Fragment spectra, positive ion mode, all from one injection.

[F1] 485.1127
TALL (30-100%): 88.9821 [CH3FNaS+],102.0930,121.1291,123.0850,133.1010,146.9841,184.0830,202.0160,339.2780 | MEDIUM (5-30%): 57.0340 [C3H5O+],71.0490 [C4H7O+],80.9710,109.0160 [C3H3FN2Na+],164.9751,203.0241,247.2041,284.0670,285.1930,291.1230,302.0381,359.1331,385.0911,400.4890,400.9000,401.2060,428.3220,428.8470,467.2340
Annotation?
Best ion formula, uncertain: C23H21F3N2NaO3S+. Another ion of the same compound would help confirm this. Retention time: 15.8 min.

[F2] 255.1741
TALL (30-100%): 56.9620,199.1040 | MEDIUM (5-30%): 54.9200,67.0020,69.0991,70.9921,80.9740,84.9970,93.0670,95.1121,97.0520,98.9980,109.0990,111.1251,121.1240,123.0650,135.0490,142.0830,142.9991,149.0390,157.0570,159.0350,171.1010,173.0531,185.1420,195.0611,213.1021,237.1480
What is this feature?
Formula: undetermined. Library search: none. Retention time: 15.5 min.

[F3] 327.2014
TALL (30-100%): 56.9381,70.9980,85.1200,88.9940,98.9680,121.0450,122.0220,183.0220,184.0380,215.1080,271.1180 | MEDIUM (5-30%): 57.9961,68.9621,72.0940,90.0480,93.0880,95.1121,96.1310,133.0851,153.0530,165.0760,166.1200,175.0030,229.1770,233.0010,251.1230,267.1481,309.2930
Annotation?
Best ion formula, uncertain: C14H31O8+. Much of the strong signal is not assigned to this ion. Retention time: 15.6 min.

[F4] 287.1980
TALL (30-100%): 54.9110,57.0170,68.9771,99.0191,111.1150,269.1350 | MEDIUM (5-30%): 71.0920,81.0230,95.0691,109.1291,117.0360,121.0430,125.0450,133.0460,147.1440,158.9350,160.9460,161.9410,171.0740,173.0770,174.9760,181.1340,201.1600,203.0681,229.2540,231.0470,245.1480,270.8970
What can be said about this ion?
Formula: undetermined. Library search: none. Retention time: 15.8 min.

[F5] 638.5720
TALL (30-100%): 184.0300,242.2480 [C15H32NO+] | MEDIUM (5-30%): 338.3660,526.3320,582.3500 | SHORT (0-5%): 69.0051,81.0351,130.9140,184.9500,259.1960,267.1020,295.1010,297.8921,310.0211,321.1851,331.4060,382.2640,416.4971,417.0150,445.4760,455.2460,494.0390,498.9510,549.3830,557.3420,567.3530,576.7330,585.4080
Identity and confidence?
Best ion formula, uncertain: C39H76NO5+. Retention time: 15.4 min.

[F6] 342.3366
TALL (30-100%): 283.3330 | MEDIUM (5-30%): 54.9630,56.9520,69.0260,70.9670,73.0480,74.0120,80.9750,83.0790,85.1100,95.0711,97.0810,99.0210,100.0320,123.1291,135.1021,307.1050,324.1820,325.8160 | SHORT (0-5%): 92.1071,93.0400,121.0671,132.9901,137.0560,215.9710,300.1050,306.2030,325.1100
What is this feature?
Best ion formula, uncertain: C21H44NO2+. Much of the strong signal is not assigned to this ion. Retention time: 15.4 min.

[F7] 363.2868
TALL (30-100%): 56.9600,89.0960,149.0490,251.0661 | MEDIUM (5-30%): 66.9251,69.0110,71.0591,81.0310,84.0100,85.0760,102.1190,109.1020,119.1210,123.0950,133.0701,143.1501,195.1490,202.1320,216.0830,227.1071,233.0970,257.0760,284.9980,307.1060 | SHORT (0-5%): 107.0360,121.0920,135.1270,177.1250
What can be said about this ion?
Formula: undetermined. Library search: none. Retention time: 15.8 min.

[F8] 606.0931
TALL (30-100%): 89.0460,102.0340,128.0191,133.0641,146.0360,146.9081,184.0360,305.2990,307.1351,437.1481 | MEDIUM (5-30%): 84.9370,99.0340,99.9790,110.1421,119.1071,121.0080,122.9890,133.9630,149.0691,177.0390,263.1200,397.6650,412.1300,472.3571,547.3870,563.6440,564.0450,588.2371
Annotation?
Neutral losses: C3H6 to 564.0450. Formula: undetermined. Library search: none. Retention time: 15.6 min.

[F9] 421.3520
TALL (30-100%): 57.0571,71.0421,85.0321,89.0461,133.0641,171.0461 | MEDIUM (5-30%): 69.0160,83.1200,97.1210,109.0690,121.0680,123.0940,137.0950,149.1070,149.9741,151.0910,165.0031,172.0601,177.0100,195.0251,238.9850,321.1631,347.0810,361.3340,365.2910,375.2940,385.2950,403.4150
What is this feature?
Formula: undetermined. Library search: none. Retention time: 15.6 min.

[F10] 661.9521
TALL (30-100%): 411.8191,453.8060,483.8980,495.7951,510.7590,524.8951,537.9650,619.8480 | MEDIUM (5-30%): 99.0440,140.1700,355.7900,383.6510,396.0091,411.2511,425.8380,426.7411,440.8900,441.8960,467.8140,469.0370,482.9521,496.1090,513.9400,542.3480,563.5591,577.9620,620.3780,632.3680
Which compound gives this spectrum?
Likely inorganic or metal-containing ion. Retention time: 15.5 min.

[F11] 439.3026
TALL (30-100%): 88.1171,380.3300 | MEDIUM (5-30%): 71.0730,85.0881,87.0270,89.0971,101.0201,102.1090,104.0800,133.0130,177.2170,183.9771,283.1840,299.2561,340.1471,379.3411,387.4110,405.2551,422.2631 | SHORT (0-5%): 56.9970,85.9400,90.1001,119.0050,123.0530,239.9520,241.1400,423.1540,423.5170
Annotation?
Ion formula C23H44NaO6+; adduct and structure open. This scan alone may not settle the call. Much of the strong signal is not assigned to this ion. Retention time: 15.6 min.

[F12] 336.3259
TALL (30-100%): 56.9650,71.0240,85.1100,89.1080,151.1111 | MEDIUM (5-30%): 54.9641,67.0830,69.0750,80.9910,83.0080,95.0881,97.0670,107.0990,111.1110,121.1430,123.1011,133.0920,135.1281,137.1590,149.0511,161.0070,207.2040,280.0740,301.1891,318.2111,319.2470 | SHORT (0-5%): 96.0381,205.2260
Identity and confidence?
Best ion formula, uncertain: C22H42NO+. Much of the strong signal is not assigned to this ion. Retention time: 15.5 min.

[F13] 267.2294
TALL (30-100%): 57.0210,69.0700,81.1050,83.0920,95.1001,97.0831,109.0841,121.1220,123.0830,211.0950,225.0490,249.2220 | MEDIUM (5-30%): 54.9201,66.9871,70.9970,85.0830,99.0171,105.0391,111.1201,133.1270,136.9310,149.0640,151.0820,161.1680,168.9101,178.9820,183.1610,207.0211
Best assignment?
Formula: undetermined. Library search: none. Retention time: 15.5 min.

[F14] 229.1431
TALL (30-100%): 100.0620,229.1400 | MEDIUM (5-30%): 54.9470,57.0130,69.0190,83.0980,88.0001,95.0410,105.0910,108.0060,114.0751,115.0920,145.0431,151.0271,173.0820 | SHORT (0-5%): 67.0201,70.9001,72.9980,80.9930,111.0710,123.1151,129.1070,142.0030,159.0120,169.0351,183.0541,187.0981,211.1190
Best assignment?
Formula: undetermined. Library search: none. Retention time: 15.5 min.

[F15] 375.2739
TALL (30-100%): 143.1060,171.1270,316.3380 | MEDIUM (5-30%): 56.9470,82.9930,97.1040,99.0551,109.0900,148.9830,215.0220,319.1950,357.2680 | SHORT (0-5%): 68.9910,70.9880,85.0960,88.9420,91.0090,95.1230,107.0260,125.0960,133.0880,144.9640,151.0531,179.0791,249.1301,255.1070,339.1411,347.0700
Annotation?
Formula: undetermined. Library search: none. Retention time: 15.5 min.

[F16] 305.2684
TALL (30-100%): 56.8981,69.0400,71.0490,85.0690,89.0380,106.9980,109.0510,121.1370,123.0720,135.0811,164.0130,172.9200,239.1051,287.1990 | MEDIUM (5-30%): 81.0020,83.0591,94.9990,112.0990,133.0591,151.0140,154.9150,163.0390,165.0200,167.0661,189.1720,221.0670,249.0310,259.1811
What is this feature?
Formula: undetermined. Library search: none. Retention time: 15.5 min.

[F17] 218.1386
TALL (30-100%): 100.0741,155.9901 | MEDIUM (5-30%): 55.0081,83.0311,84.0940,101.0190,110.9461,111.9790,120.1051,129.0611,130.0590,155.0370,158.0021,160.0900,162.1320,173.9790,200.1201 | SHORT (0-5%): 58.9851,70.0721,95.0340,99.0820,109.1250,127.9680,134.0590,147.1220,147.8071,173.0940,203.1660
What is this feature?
Best ion formula, uncertain: C10H20NO4+. Retention time: 15.8 min.

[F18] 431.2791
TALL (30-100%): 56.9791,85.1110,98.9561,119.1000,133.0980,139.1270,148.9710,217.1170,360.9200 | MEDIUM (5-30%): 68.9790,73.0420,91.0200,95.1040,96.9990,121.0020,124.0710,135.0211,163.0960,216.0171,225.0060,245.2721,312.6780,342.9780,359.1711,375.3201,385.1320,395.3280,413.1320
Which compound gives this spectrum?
Formula: undetermined. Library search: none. Retention time: 15.5 min.

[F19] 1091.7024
TALL (30-100%): 104.1420,184.0611 | MEDIUM (5-30%): 124.8340,146.8480,257.9741,459.3021,478.4470,496.2560 [C22H44NO7P2+],519.2750,528.3491,546.3600 | SHORT (0-5%): 86.0800,157.1860,185.1940,265.8800,428.1160,439.2840,460.1230,478.7830,496.7001,518.3740 [C31H53NO3P+],555.1060,644.5290,676.1970,717.2321,791.8290,849.4380,1055.5190
What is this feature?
Probably LPC 20:3, C28H52NO7P, as [2M+H]+. Another ion of the same compound would help confirm this. Retention time: 15.7 min.

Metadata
Species: Homo sapiens
Instrument: Orbitrap Eclipse
Material: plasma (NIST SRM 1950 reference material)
Method: MS/MS in quadrupole linear ion trap
Data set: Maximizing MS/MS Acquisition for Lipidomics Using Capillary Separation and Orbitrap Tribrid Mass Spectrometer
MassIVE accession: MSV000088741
